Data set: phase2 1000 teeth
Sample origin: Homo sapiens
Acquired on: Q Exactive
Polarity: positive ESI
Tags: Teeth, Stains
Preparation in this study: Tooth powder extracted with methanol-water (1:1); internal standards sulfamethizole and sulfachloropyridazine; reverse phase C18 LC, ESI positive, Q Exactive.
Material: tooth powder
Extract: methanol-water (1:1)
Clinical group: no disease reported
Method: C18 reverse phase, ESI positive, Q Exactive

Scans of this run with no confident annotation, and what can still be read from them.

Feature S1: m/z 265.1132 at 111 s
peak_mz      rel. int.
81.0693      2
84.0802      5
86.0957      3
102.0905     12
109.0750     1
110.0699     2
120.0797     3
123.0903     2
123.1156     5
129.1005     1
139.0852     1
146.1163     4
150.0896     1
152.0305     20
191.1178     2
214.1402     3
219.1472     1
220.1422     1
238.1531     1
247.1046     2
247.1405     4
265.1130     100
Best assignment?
Best ion formula, uncertain: C11H18N2NaO4+.
Fragment ions: m/z 81.0693 C6H9+; m/z 84.0802 C5H10N+; m/z 86.0957 C5H12N+; m/z 102.0905 C5H12NO+; m/z 109.0750 C6H9N2+; m/z 120.0797 C8H10N+; m/z 123.0903 C7H11N2+; m/z 123.1156 C9H15+; m/z 129.1005 C6H13N2O+; m/z 139.0852 C7H11N2O+; m/z 146.1163 C7H16NO2+; m/z 150.0896 C9H12NO+; m/z 152.0305 C5H7NNaO3+; m/z 265.1130 C11H18N2NaO4+ (precursor)

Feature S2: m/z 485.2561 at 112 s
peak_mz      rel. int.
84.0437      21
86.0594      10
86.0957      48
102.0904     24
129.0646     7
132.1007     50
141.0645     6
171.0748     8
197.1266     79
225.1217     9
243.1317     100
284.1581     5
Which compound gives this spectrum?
Best ion formula, uncertain: C22H37N4O8+. Class: Carboxylic acids and derivatives.
Fragment ions: m/z 84.0437 C4H6NO+; m/z 86.0594 C4H8NO+; m/z 86.0957 C5H12N+; m/z 102.0904 C5H12NO+; m/z 129.0646 C5H9N2O2+; m/z 132.1007 C6H14NO2+; m/z 141.0645 C6H9N2O2+; m/z 171.0748 C7H11N2O3+; m/z 197.1266 C10H17N2O2+; m/z 225.1217 C11H17N2O3+; m/z 243.1317 C11H19N2O4+; m/z 284.1581 C13H22N3O4+

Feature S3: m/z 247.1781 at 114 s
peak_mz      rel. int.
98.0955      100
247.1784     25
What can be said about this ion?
[M+H]+ of C15H22N2O, probably mepivacaine, Cc1cccc(C)c1NC(=O)C1CCCCN1C.
Fragment ions: m/z 98.0955 C6H12N+; m/z 247.1784 C15H23N2O+ (precursor)
Ranked candidates for C15H22N2O [M+H]+: mepivacaine, Cc1cccc(C)c1NC(=O)C1CCCCN1C: 0.86; N-(2,6-dimethylphenyl)-2-piperidin-1-ylacetamide, Cc1cccc(C)c1NC(=O)CN1CCCCC1: 0.03; other: 0.11
